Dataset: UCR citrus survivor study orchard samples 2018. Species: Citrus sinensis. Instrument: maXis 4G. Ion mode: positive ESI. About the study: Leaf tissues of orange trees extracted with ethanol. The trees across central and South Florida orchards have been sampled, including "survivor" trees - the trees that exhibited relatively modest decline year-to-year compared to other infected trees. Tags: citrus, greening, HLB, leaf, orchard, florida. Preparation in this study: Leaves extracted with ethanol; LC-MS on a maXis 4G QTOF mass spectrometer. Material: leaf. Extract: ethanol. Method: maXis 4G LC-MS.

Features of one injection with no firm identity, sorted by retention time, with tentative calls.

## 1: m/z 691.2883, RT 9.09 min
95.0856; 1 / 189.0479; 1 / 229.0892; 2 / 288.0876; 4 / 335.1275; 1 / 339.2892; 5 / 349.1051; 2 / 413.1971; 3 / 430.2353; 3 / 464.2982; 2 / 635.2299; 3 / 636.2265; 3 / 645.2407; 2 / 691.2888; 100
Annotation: Fragments with one fitting formula: 95.0856 C7H11+.

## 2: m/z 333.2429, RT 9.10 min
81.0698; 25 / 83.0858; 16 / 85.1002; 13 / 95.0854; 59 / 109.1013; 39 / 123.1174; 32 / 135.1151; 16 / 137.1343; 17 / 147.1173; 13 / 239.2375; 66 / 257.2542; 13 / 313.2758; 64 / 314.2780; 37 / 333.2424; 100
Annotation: Composition C21H33O3+; not identified further.

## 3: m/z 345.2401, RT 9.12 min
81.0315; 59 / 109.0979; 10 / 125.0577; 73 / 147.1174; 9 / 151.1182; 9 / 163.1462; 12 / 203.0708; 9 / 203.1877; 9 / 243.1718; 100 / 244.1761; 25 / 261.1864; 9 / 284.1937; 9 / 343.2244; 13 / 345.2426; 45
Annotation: Likely formula C20H34O3 ([M+Na]+, ion C20H34NaO3+). Class: Prenol lipids. Confidence 0.72.
Assigned peaks: 81.0315 C3H6NaO+; 125.0577 C5H10NaO2+; 147.1174 C11H15+ (C9H19NaO3 lost); 243.1718 C15H24NaO+ (C5H10O2 lost); 345.2426 precursor

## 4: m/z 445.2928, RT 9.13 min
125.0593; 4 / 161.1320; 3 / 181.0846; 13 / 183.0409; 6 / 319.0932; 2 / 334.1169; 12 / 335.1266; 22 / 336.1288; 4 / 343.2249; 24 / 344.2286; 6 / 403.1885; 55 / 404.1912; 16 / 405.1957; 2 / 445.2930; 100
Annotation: Likely formula C25H42O5 ([M+Na]+, ion C25H42NaO5+).

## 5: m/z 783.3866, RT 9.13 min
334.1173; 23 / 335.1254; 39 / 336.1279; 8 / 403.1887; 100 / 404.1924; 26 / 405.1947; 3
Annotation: Best ion formula, uncertain: C48H56NaO8+. Class: Coumarins and derivatives. Confidence 0.86.
Assigned peaks: 334.1173 C19H19NaO4+•; 335.1254 C19H20NaO4+; 403.1887 C24H28NaO4+

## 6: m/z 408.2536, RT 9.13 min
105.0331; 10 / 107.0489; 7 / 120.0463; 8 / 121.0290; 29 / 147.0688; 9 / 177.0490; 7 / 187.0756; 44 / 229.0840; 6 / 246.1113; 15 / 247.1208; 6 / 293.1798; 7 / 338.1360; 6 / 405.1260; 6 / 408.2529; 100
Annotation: Best ion formula, uncertain: C26H34NO3+. Confidence 0.83.
Assigned peaks: 105.0331 C7H5O+; 107.0489 C7H7O+; 121.0290 C7H5O2+; 147.0688 C9H9NO+•; 187.0756 C12H11O2+; 247.1208 C14H17NO3+•; 408.2529 precursor

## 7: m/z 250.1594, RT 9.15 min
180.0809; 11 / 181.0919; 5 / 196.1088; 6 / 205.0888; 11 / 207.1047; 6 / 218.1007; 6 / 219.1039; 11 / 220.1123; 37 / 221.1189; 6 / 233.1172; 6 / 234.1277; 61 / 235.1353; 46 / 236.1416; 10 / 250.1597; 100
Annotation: Likely formula C18H19N ([M+H]+, ion C18H20N+). Confidence 0.79.
Assigned peaks: 180.0809 C13H10N+ (C5H10 lost); 207.1047 C15H13N+•; 220.1123 C16H14N+ (C2H6 lost); 234.1277 C17H16N+ (CH4 lost); 235.1353 C17H17N+•; 250.1597 precursor

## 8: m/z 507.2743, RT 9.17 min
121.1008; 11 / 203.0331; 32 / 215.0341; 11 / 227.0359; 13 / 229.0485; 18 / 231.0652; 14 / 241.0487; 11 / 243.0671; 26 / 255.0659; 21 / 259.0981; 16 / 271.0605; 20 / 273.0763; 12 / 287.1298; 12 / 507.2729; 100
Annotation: Fragments with one fitting formula: 121.1008 C9H13+.

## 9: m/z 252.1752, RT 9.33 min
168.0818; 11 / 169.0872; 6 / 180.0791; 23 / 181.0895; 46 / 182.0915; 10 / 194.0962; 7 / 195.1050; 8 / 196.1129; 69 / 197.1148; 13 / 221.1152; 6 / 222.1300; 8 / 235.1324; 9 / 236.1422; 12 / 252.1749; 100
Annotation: Likely formula C18H21N ([M+H]+, ion C18H22N+). Class: Indoles and derivatives. Confidence 0.89.
Assigned peaks: 168.0818 C12H10N+ (C6H12 lost); 181.0895 C13H11N+•; 194.0962 C14H12N+ (C4H10 lost); 195.1050 C14H13N+•; 196.1129 C14H14N+ (C4H8 lost); 252.1749 precursor

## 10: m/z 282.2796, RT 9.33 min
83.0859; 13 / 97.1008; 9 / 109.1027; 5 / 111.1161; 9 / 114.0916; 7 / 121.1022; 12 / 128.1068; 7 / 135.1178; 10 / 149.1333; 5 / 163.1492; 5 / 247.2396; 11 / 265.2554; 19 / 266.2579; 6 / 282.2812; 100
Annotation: Composition C18H36NO+; not identified further. Confidence 1.00.
Assigned peaks: 83.0859 C6H11+ (C12H25NO lost); 97.1008 C7H13+ (C11H23NO lost); 111.1161 C8H15+ (C10H21NO lost); 114.0916 C6H12NO+ (C12H24 lost); 121.1022 C9H13+ (C9H23NO lost); 128.1068 C7H14NO+ (C11H22 lost); 135.1178 C10H15+ (C8H21NO lost); 149.1333 C11H17+ (C7H19NO lost); 282.2812 precursor

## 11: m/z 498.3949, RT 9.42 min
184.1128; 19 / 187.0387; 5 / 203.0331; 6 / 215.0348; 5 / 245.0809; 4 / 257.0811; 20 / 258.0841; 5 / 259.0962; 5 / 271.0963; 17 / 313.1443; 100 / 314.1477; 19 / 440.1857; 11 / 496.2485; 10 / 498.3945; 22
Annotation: Best ion formula, uncertain: C32H52NO3+. This scan alone may not settle the call. Much of the strong signal is not assigned to this ion.

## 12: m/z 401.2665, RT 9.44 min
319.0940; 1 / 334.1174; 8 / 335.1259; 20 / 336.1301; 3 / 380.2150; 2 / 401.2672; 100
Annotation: Composition C23H38NaO4+; not identified further. This ion alone may not settle the call.

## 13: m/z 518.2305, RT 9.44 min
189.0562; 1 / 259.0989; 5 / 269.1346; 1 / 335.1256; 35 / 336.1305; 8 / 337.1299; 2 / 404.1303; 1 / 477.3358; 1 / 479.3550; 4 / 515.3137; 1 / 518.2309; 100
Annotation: Best ion formula, uncertain: C32H33NNaO4+. This ion alone may not settle the call. Confidence 0.75.
Assigned peaks: 259.0989 C18H13NO+•; 335.1256 C19H20NaO4+ (C13H13N lost); 518.2309 precursor

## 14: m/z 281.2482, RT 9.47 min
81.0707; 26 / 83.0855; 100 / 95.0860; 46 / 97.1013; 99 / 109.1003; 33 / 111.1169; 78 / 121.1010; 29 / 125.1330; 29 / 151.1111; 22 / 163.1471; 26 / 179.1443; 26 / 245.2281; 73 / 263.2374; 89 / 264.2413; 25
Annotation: Likely formula C18H32O2 ([M+H]+, ion C18H33O2+). Class: Fatty Acyls. Confidence 0.83.
Assigned peaks: 81.0707 C6H9+; 83.0855 C6H11+ (C12H22O2 lost); 95.0860 C7H11+ (C11H22O2 lost); 97.1013 C7H13+ (C11H20O2 lost); 109.1003 C8H13+ (C10H20O2 lost); 111.1169 C8H15+ (C10H18O2 lost); 121.1010 C9H13+ (C9H20O2 lost); 125.1330 C9H17+ (C9H16O2 lost); 151.1111 C10H15O+ (C8H18O lost); 179.1443 C12H19O+ (C6H14O lost); 263.2374 C18H31O+ (H2O lost)

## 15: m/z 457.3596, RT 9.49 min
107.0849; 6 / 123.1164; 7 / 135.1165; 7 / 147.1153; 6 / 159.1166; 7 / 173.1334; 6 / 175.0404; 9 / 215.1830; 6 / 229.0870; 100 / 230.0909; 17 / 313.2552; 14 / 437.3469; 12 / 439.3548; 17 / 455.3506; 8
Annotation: Fragments with one fitting formula: 173.1334 C13H17+, 159.1166 C12H15+, 135.1165 C10H15+, 123.1164 C9H15+.

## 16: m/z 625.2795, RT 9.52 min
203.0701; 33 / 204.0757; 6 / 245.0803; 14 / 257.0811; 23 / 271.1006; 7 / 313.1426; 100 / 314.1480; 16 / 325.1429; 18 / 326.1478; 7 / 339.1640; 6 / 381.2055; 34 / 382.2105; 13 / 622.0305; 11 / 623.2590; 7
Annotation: Best ion formula, uncertain: C38H41O8+. This ion alone may not settle the call. Confidence 0.77.
Assigned peaks: 203.0701 C12H11O3+; 245.0803 C14H13O4+; 257.0811 C15H13O4+; 313.1426 C19H21O4+; 325.1429 C20H21O4+; 381.2055 C24H29O4+

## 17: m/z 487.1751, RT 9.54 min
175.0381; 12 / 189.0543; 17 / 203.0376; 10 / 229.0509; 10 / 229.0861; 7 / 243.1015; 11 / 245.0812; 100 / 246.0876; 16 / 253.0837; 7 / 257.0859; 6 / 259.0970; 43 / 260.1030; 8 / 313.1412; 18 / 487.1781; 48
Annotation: Likely formula C29H26O7 ([M+H]+, ion C29H27O7+). Class: Coumarins and derivatives. Confidence 0.79.
Assigned peaks: 189.0543 C11H9O3+; 229.0861 C14H13O3+; 243.1015 C15H15O3+; 245.0812 C14H13O4+; 259.0970 C15H15O4+; 487.1781 precursor

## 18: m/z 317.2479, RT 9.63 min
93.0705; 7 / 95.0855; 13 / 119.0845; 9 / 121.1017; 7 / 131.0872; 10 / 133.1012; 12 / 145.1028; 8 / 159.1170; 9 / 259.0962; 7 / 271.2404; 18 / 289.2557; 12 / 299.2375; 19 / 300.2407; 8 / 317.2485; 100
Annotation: Composition C21H33O2+; not identified further. This scan alone may not settle the call.

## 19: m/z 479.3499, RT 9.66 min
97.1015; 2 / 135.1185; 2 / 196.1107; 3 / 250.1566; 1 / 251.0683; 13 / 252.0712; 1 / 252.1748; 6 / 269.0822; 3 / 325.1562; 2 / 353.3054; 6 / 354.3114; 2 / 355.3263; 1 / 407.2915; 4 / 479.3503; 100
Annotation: Best ion formula, uncertain: C30H48NaO3+.

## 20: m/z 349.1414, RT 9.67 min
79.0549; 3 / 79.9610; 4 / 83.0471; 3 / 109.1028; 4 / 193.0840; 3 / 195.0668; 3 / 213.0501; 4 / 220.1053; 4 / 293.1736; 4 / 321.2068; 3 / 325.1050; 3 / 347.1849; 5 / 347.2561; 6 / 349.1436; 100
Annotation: Fragments with one fitting formula: 79.0549 C6H7+.

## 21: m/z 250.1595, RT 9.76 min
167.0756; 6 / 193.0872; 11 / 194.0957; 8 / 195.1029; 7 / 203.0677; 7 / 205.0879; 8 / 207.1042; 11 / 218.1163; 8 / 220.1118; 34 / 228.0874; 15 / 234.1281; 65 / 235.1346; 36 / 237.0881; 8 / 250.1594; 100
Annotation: Likely formula C18H19N ([M+H]+, ion C18H20N+). Confidence 0.81.
Assigned peaks: 207.1042 C15H13N+•; 220.1118 C16H14N+ (C2H6 lost); 234.1281 C17H16N+ (CH4 lost); 250.1594 precursor
Ranked candidates for C18H19N [M+H]+: 2,2,4-trimethyl-6-phenyl-1H-quinoline, CC1=CC(C)(C)Nc2ccc(-c3ccccc3)cc21, p=14%; not listed, p=86%

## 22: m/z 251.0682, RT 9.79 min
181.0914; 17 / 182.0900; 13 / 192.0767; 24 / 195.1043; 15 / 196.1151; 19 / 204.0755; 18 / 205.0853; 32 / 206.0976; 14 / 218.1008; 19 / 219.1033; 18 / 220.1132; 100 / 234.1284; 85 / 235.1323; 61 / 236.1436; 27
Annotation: Composition C14H12NaO3+; not identified further. This ion alone may not settle the call.

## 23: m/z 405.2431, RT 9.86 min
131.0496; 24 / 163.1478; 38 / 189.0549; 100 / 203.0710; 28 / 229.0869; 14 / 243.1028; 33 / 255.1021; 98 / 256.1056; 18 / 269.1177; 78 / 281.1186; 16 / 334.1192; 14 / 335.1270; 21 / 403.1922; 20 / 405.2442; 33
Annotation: Ranked ion formulas (unconfirmed): C27H33O3+ 0.82. Under C27H33O3+: fragments: 281.1186 C18H17O3+, 269.1177 C17H17O3+, 255.1021 C16H15O3+, 243.1028 C15H15O3+, 229.0869 C14H13O3+, 203.0710 C12H11O3+, 189.0549 C11H9O3+, 163.1478 C12H19+, 131.0496 C9H7O+.

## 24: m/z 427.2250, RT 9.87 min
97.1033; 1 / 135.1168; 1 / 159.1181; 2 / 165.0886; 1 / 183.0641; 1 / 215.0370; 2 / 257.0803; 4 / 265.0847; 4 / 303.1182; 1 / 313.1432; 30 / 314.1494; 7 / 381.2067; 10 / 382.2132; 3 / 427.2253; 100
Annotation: Best ion formula, uncertain: C25H27N6O+.

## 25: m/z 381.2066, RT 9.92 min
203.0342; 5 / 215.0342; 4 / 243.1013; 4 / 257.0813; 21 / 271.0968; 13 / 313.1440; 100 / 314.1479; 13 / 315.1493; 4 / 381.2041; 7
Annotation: Likely formula C24H28O4 ([M+H]+, ion C24H29O4+). Class: Coumarins and derivatives. Confidence 0.87.
Assigned peaks: 203.0342 C11H7O4+ (C13H22 lost); 215.0342 C12H7O4+ (C12H22 lost); 257.0813 C15H13O4+ (C9H16 lost); 271.0968 C16H15O4+ (C8H14 lost); 313.1440 C19H21O4+ (C5H8 lost); 381.2041 precursor
Ranked candidates for C24H28O4 [M+H]+: Ponfolin, C=CC(C)(C)Oc1c2c(c(C(C)(C)C=C)c3oc(=O)ccc13)OC(C)(C)C=C2, p=48%; Clausarin, C=CC(C)(C)c1cc2c(O)c3c(c(C(C)(C)C=C)c2oc1=O)OC(C)(C)C=C3, p=6%; not listed, p=46%

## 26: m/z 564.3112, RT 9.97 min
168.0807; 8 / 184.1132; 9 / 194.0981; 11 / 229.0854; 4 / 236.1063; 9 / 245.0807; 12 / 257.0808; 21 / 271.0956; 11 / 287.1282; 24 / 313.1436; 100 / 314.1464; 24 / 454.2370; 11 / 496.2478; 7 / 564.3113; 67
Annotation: Best ion formula, uncertain: C37H42NO4+. Confidence 0.53.
Assigned peaks: 168.0807 C12H10N+; 184.1132 C13H14N+; 229.0854 C14H13O3+; 245.0807 C14H13O4+; 257.0808 C15H13O4+; 287.1282 C17H19O4+; 313.1436 C19H21O4+; 454.2370 C30H32NO3+ (C7H10O lost); 496.2478 C32H34NO4+ (C5H8 lost); 564.3113 precursor

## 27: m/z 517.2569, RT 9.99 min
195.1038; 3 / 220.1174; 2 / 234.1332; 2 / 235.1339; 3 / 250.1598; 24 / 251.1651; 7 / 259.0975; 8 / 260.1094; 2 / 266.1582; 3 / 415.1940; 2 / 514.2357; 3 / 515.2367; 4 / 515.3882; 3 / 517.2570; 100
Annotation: Best ion formula, uncertain: C30H38NaO6+. This ion alone may not settle the call.

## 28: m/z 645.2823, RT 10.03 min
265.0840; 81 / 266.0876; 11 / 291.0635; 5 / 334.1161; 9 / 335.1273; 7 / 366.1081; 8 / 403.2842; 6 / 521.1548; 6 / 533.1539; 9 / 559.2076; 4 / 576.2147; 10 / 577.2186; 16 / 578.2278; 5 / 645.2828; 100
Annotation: Best ion formula, uncertain: C39H42NaO7+. Confidence 0.69.
Assigned peaks: 265.0840 C15H14NaO3+; 291.0635 C16H12NaO4+; 335.1273 C21H19O4+; 559.2076 C34H32NaO6+ (C5H10O lost); 576.2147 C34H33NaO7+•; 577.2186 C34H34NaO7+ (C5H8 lost); 645.2828 precursor

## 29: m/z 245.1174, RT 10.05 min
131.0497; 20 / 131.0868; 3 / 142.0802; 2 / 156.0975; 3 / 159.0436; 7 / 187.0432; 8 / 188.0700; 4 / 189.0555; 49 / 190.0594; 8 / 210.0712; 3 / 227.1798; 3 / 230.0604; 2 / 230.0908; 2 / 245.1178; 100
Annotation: [M+H]+ of C15H16O3; a weak lead is Osthole, COc1ccc2ccc(=O)oc2c1CC=C(C)C or something close to it. Class: Coumarins and derivatives. Confidence 0.55.
Assigned peaks: 131.0497 C9H7O+ (C6H10O2 lost); 159.0436 C10H7O2+ (C5H10O lost); 189.0555 C11H9O3+ (C4H8 lost); 245.1178 precursor
Ranked candidates for C15H16O3 [M+H]+: Osthole, COc1ccc2ccc(=O)oc2c1CC=C(C)C, p=41%; 7-methoxy-8-pent-2-enylchromen-2-one, CCC=CCc1c(OC)ccc2ccc(=O)oc12, p=4%; not listed, p=55%
